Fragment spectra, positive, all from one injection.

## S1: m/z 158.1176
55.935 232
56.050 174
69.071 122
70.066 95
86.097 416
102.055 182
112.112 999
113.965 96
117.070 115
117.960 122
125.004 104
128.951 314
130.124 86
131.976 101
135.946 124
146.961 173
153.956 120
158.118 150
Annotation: C8H16NO2+; most likely C8H15NO2 as [M+H]+. No structure assigned. RT = 4.9 min.
Peak assignments: m/z 56.050 C3H6N+ | m/z 69.071 C5H9+ | m/z 70.066 C4H8N+ | m/z 86.097 C5H12N+ | m/z 102.055 C4H8NO2+ | m/z 112.112 C7H14N+ | m/z 158.118 C8H16NO2+ (precursor)

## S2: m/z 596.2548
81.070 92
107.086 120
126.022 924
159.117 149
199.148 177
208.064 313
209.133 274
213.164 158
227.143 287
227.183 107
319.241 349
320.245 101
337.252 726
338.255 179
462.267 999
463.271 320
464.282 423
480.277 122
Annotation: Tentatively 3-Sulfocholyltaurine, CC(CCC(=O)NCCS(=O)(=O)O)C1CCC2C3C(O)CC4CC(OS(=O)(=O)O)CCC4(C)C3CC(O)C12C or a related isomer (C26H45NO10S2, [M+H]+). Likely class: Steroids and steroid derivatives. RT = 5.1 min.
Ranked candidates for C26H45NO10S2 [M+H]+: 3-Sulfocholyltaurine, CC(CCC(=O)NCCS(=O)(=O)O)C1CCC2C3C(O)CC4CC(OS(=O)(=O)O)CCC4(C)C3CC(O)C12C (17%) | CC(CCC(=O)NCCS(=O)(=O)O)C1CCC2C3C(OS(=O)(=O)O)CC4CC(O)CCC4(C)C3CC(O)C12C (9%) | CC(CCC(=O)NCCS(=O)(=O)O)C1CCC2C3C(OS(=O)(=O)O)C(O)C4CC(O)CCC4(C)C3CCC12C (5%) | other (69%)
Peak assignments: m/z 81.070 C6H9+ | m/z 107.086 C8H11+ | m/z 126.022 C2H8NO3S+ | m/z 159.117 C12H15+ | m/z 199.148 C15H19+ | m/z 208.064 C7H14NO4S+ | m/z 209.133 C16H17+ | m/z 213.164 C16H21+ | m/z 227.143 C16H19O+ | m/z 227.183 C14H27S+ | m/z 319.241 C24H31+ | m/z 337.252 C24H33O+ | m/z 464.282 C22H42NO9+

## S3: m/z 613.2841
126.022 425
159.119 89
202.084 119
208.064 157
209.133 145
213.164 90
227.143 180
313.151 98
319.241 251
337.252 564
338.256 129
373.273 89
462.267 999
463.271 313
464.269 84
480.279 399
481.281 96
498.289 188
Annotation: Tentatively 3-Sulfocholyltaurine, CC(CCC(=O)NCCS(=O)(=O)O)C1CCC2C3C(O)CC4CC(OS(=O)(=O)O)CCC4(C)C3CC(O)C12C or a related isomer (C26H45NO10S2, [M+NH4]+). Likely class: Steroids and steroid derivatives. RT = 4.4 min.
Ranked candidates for C26H45NO10S2 [M+NH4]+: 3-Sulfocholyltaurine, CC(CCC(=O)NCCS(=O)(=O)O)C1CCC2C3C(O)CC4CC(OS(=O)(=O)O)CCC4(C)C3CC(O)C12C (28%) | CC(CCC(=O)NCCS(=O)(=O)O)C1CCC2C3C(OS(=O)(=O)O)CC4CC(O)CCC4(C)C3CC(O)C12C (14%) | CC(CCC(=O)NCCS(=O)(=O)O)C1CCC2C3C(O)CC4CC(O)CCC4(C)C3CC(OS(=O)(=O)O)C12C (in silico) (3%) | other (55%)
Peak assignments: m/z 126.022 C2H8NO3S+ | m/z 159.119 C9H19S+ | m/z 208.064 C7H14NO4S+ | m/z 213.164 C16H21+ | m/z 227.143 C16H19O+ | m/z 464.269 C22H42NO7S+ | m/z 498.289 C23H48NO6S2+

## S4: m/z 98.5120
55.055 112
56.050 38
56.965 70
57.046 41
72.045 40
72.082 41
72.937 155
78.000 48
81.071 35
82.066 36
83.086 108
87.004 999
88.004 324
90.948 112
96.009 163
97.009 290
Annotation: No formula scored well. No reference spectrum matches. RT = 5.2 min

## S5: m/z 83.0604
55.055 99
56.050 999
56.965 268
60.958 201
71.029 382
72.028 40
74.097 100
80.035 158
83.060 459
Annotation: Ion formula C4H7N2+; adduct and structure open. This scan alone may not settle the call. RT = 4.8 min

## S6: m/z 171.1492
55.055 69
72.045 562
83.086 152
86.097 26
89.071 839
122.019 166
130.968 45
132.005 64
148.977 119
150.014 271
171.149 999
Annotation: Tentatively 3-Cyclohexyl-1,1-dimethylurea, CN(C)C(=O)NC1CCCCC1 (C9H18N2O, [M+H]+). Likely class: Organic carbonic acids and derivatives. RT = 4.4 min.
Ranked candidates for C9H18N2O [M+H]+: 3-Cyclohexyl-1,1-dimethylurea, CN(C)C(=O)NC1CCCCC1 (63%) | other (37%)
Peak assignments: m/z 55.055 C4H7+ | m/z 72.045 C3H6NO+ | m/z 83.086 C6H11+ | m/z 89.071 C3H9N2O+ | m/z 171.149 C9H19N2O+ (precursor)

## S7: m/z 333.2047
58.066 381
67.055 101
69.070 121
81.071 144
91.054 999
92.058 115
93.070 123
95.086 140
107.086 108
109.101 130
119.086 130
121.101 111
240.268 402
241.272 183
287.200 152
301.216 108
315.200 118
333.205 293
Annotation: Tentative composition C20H29O4+. RT = 5.3 min.
Peak assignments: m/z 67.055 C5H7+ | m/z 69.070 C5H9+ | m/z 81.071 C6H9+ | m/z 91.054 C7H7+ | m/z 93.070 C7H9+ | m/z 95.086 C7H11+ | m/z 107.086 C8H11+ | m/z 109.101 C8H13+ | m/z 119.086 C9H11+ | m/z 121.101 C9H13+ | m/z 287.200 C19H27O2+ | m/z 333.205 C20H29O4+ (precursor)

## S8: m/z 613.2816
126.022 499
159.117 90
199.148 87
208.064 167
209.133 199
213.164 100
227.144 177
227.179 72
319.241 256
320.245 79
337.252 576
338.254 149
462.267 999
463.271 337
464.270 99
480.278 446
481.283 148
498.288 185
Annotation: Tentatively 3-Sulfocholyltaurine, CC(CCC(=O)NCCS(=O)(=O)O)C1CCC2C3C(O)CC4CC(OS(=O)(=O)O)CCC4(C)C3CC(O)C12C or a related isomer (C26H45NO10S2, [M+NH4]+). Likely class: Steroids and steroid derivatives. RT = 5.1 min.
Ranked candidates for C26H45NO10S2 [M+NH4]+: 3-Sulfocholyltaurine, CC(CCC(=O)NCCS(=O)(=O)O)C1CCC2C3C(O)CC4CC(OS(=O)(=O)O)CCC4(C)C3CC(O)C12C (28%) | CC(CCC(=O)NCCS(=O)(=O)O)C1CCC2C3C(OS(=O)(=O)O)CC4CC(O)CCC4(C)C3CC(O)C12C (14%) | CC(CCC(=O)NCCS(=O)(=O)O)C1CCC2C3C(O)CC4CC(O)CCC4(C)C3CC(OS(=O)(=O)O)C12C (in silico) (3%) | other (55%)
Peak assignments: m/z 126.022 C2H8NO3S+ | m/z 159.117 C12H15+ | m/z 199.148 C15H19+ | m/z 208.064 C7H14NO4S+ | m/z 213.164 C16H21+ | m/z 227.144 C16H19O+ | m/z 227.179 C17H23+ | m/z 462.267 C22H40NO9+ | m/z 498.288 C23H48NO6S2+

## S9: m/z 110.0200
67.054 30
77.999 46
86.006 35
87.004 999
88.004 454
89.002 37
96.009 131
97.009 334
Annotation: Probably not a sample metabolite as such: magnesium adduct ion, MgC2H4N3O+. This scan alone may not settle the call. RT = 5.0 min

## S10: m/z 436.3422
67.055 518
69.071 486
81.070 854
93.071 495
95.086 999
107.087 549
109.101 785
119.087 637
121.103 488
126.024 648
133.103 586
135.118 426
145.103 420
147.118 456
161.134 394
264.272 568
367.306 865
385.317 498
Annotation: Tentative composition C26H46NO4+. RT = 5.0 min.
Peak assignments: m/z 67.055 C5H7+ | m/z 69.071 C5H9+ | m/z 81.070 C6H9+ | m/z 93.071 C7H9+ | m/z 95.086 C7H11+ | m/z 107.087 C8H11+ | m/z 109.101 C8H13+ | m/z 119.087 C9H11+

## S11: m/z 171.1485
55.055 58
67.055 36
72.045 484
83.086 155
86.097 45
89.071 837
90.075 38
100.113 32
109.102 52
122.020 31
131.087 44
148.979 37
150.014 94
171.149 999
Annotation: Tentatively 3-Cyclohexyl-1,1-dimethylurea, CN(C)C(=O)NC1CCCCC1 (C9H18N2O, [M+H]+). RT = 5.0 min.
Ranked candidates for C9H18N2O [M+H]+: 3-Cyclohexyl-1,1-dimethylurea, CN(C)C(=O)NC1CCCCC1 (62%) | other (38%)
Peak assignments: m/z 55.055 C4H7+ | m/z 67.055 C5H7+ | m/z 72.045 C3H6NO+ | m/z 83.086 C6H11+ | m/z 86.097 C5H12N+ | m/z 89.071 C3H9N2O+ | m/z 109.102 C8H13+ | m/z 171.149 C9H19N2O+ (precursor)

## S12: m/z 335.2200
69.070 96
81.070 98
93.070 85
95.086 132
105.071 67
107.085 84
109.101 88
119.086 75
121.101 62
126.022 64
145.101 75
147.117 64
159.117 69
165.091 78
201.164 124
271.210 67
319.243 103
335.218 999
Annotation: Tentative composition C18H32NaO4+. RT = 4.8 min.
Peak assignments: m/z 69.070 C5H9+ | m/z 81.070 C6H9+ | m/z 93.070 C7H9+ | m/z 95.086 C7H11+ | m/z 105.071 C8H9+ | m/z 107.085 C8H11+ | m/z 109.101 C8H13+ | m/z 119.086 C9H11+ | m/z 121.101 C9H13+ | m/z 145.101 C11H13+ | m/z 147.117 C11H15+ | m/z 159.117 C12H15+ | m/z 165.091 C10H13O2+ | m/z 201.164 C15H21+ | m/z 335.218 C18H32NaO4+ (precursor)

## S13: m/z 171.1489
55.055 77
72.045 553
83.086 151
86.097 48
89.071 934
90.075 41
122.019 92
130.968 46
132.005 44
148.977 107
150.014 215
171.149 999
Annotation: Tentatively 3-Cyclohexyl-1,1-dimethylurea, CN(C)C(=O)NC1CCCCC1 (C9H18N2O, [M+H]+). Likely class: Organic carbonic acids and derivatives. RT = 4.8 min.
Ranked candidates for C9H18N2O [M+H]+: 3-Cyclohexyl-1,1-dimethylurea, CN(C)C(=O)NC1CCCCC1 (63%) | other (37%)
Peak assignments: m/z 55.055 C4H7+ | m/z 72.045 C3H6NO+ | m/z 83.086 C6H11+ | m/z 86.097 C5H12N+ | m/z 89.071 C3H9N2O+ | m/z 171.149 C9H19N2O+ (precursor)

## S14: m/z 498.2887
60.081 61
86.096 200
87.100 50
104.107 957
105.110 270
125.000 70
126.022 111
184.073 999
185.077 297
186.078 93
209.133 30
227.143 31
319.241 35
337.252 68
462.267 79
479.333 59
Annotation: By mass alone: 104.107 C5H14NO+, 86.096 C5H12N+, 60.081 C3H10N+. Often a marker: 104.107 (choline); isomers are possible. No formula scored well. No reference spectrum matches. RT = 5.3 min

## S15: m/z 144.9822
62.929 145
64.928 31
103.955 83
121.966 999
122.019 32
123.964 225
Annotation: Likely inorganic or metal-containing ion. RT = 4.6 min

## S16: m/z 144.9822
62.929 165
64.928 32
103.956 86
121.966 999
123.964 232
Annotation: Likely inorganic or metal-containing ion. RT = 5.0 min

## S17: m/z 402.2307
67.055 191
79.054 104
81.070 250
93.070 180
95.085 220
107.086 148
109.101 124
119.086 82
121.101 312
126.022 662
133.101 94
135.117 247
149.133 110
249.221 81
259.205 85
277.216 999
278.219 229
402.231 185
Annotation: Tentatively the lipid FA 18:3;O amide of taurine (C20H35NO5S, [M+H]+). RT = 4.7 min.
Peak assignments: m/z 67.055 C5H7+ | m/z 79.054 C6H7+ | m/z 81.070 C6H9+ | m/z 93.070 C7H9+ | m/z 95.085 C7H11+ | m/z 107.086 C8H11+ | m/z 109.101 C8H13+ | m/z 119.086 C9H11+ | m/z 121.101 C9H13+ | m/z 126.022 C2H8NO3S+ | m/z 133.101 C10H13+ | m/z 135.117 C10H15+ | m/z 149.133 C11H17+ | m/z 249.221 C17H29O+ | m/z 259.205 C18H27O+ | m/z 277.216 C18H29O2+ | m/z 402.231 C20H36NO5S+ (precursor)

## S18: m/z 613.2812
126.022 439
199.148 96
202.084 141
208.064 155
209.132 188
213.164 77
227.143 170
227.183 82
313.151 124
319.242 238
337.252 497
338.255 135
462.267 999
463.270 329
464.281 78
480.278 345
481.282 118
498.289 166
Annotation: Tentatively 3-Sulfocholyltaurine, CC(CCC(=O)NCCS(=O)(=O)O)C1CCC2C3C(O)CC4CC(OS(=O)(=O)O)CCC4(C)C3CC(O)C12C or a related isomer (C26H45NO10S2, [M+NH4]+). Likely class: Steroids and steroid derivatives. RT = 4.7 min.
Ranked candidates for C26H45NO10S2 [M+NH4]+: 3-Sulfocholyltaurine, CC(CCC(=O)NCCS(=O)(=O)O)C1CCC2C3C(O)CC4CC(OS(=O)(=O)O)CCC4(C)C3CC(O)C12C (28%) | CC(CCC(=O)NCCS(=O)(=O)O)C1CCC2C3C(OS(=O)(=O)O)CC4CC(O)CCC4(C)C3CC(O)C12C (14%) | CC(CCC(=O)NCCS(=O)(=O)O)C1CCC2C3C(O)CC4CC(O)CCC4(C)C3CC(OS(=O)(=O)O)C12C (in silico) (3%) | other (55%)
Peak assignments: m/z 126.022 C2H8NO3S+ | m/z 199.148 C15H19+ | m/z 208.064 C7H14NO4S+ | m/z 213.164 C16H21+ | m/z 227.143 C16H19O+ | m/z 227.183 C14H27S+ | m/z 498.289 C23H48NO6S2+

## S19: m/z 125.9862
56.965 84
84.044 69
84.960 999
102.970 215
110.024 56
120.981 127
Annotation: Probably not a sample metabolite as such: calcium adduct ion, CaC3H4NO2+. RT = 4.7 min

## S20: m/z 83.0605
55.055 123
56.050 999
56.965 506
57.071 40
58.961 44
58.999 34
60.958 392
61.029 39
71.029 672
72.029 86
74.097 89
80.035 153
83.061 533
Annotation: Ion formula C4H7N2+; adduct and structure open. This scan alone may not settle the call. Some main peaks are unassigned, so the spectrum may be mixed. RT = 4.4 min

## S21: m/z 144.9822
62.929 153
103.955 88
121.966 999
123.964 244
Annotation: Likely inorganic or metal-containing ion. RT = 5.1 min

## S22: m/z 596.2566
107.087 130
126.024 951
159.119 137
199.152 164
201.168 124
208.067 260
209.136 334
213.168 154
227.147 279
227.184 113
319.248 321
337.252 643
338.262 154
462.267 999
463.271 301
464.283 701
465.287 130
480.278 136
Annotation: Tentatively 3-Sulfocholyltaurine, CC(CCC(=O)NCCS(=O)(=O)O)C1CCC2C3C(O)CC4CC(OS(=O)(=O)O)CCC4(C)C3CC(O)C12C or a related isomer (C26H45NO10S2, [M+H]+). Likely class: Steroids and steroid derivatives. RT = 5.0 min.
Ranked candidates for C26H45NO10S2 [M+H]+: 3-Sulfocholyltaurine, CC(CCC(=O)NCCS(=O)(=O)O)C1CCC2C3C(O)CC4CC(OS(=O)(=O)O)CCC4(C)C3CC(O)C12C (18%) | CC(CCC(=O)NCCS(=O)(=O)O)C1CCC2C3C(OS(=O)(=O)O)CC4CC(O)CCC4(C)C3CC(O)C12C (9%) | CC(CCC(=O)NCCS(=O)(=O)O)C1CCC2C3C(OS(=O)(=O)O)C(O)C4CC(O)CCC4(C)C3CCC12C (5%) | other (68%)
Peak assignments: m/z 159.119 C9H19S+ | m/z 199.152 C12H23S+ | m/z 201.168 C12H25S+ | m/z 209.136 C13H21S+ | m/z 213.168 C13H25S+ | m/z 227.147 C13H23OS+ | m/z 227.184 C14H27S+ | m/z 337.252 C24H33O+ | m/z 462.267 C22H40NO9+ | m/z 464.283 C22H42NO9+ | m/z 480.278 C22H42NO10+

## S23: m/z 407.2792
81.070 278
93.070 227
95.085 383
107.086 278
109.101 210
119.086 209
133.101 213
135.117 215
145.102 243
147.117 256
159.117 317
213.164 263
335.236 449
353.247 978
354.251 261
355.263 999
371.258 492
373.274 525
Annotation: Ion formula C24H39O5+; adduct and structure open. Likely class: Steroids and steroid derivatives. RT = 4.6 min.
Peak assignments: m/z 81.070 C6H9+ | m/z 93.070 C7H9+ | m/z 95.085 C7H11+ | m/z 107.086 C8H11+ | m/z 109.101 C8H13+ | m/z 119.086 C9H11+ | m/z 133.101 C10H13+ | m/z 135.117 C10H15+ | m/z 145.102 C11H13+ | m/z 147.117 C11H15+ | m/z 159.117 C12H15+ | m/z 213.164 C16H21+ | m/z 335.236 C24H31O+ | m/z 353.247 C24H33O2+ | m/z 371.258 C24H35O3+

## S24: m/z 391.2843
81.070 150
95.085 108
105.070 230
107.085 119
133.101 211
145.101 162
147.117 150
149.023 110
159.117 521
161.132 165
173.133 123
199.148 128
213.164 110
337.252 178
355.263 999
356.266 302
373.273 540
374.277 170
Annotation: [M+H-H2O]+ of C24H40O5; probably cholic acid, CC(CCC(=O)O)C1CCC2C3C(O)CC4CC(O)CCC4(C)C3CC(O)C12C or a near isomer. Likely class: Steroids and steroid derivatives. RT = 4.7 min.
Ranked candidates: cholic acid, CC(CCC(=O)O)C1CCC2C3C(O)CC4CC(O)CCC4(C)C3CC(O)C12C as [M+H-H2O]+ (35%) | CC(CCC(=O)O)C1CCC2C3CCC4CC(O)CCC4(C)C34OC4CC12C as [M+H]+ (4%) | 3beta-Hydroxy-11-oxo-5beta-cholan-24-oic Acid, CC(CCC(=O)O)C1CCC2C3CCC4CC(O)CCC4(C)C3C(=O)CC12C as [M+H]+ (4%) | CC(CCC(=O)O)C1CCC2C3C(O)CC4CC(O)CCC4(C)C3C(O)CC12C as [M+H-H2O]+ (4%) | 3alpha,12alpha,15alpha-Trihydroxy-5beta-cholan-24-oic Acid, CC(CCC(=O)O)C1CC(O)C2C3CCC4CC(O)CCC4(C)C3CC(O)C12C as [M+H-H2O]+ (4%) | other (49%)
Peak assignments: m/z 81.070 C6H9+ | m/z 95.085 C7H11+ | m/z 105.070 C8H9+ | m/z 107.085 C8H11+ | m/z 133.101 C10H13+ | m/z 145.101 C11H13+ | m/z 147.117 C11H15+ | m/z 149.023 C8H5O3+ | m/z 159.117 C12H15+ | m/z 161.132 C12H17+ | m/z 173.133 C13H17+ | m/z 199.148 C15H19+ | m/z 213.164 C16H21+ | m/z 337.252 C24H33O+ | m/z 355.263 C24H35O2+ | m/z 373.273 C24H37O3+

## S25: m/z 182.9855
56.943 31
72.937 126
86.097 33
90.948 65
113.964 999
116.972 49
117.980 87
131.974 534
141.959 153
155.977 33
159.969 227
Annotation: Likely inorganic or metal-containing ion. RT = 5.1 min

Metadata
Organism or sample type: Mus musculus
MS platform: Q-Exactive
Study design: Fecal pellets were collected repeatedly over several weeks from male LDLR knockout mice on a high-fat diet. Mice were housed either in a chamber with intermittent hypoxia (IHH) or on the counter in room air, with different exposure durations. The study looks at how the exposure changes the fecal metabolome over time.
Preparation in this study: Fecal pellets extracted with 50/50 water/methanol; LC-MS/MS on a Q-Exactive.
Material: feces
Setting: On counter
Medium: high-fat diet
Extract: 50/50 water/methanol
Treatment: room air control
Dose: 4 weeks
Cage: 12
Genotype: LDLR knockout
Latitude and longitude as deposited: 32.84 N, 117.26 W
Time: collection 5
Study: Mouse Fecal Metabolites
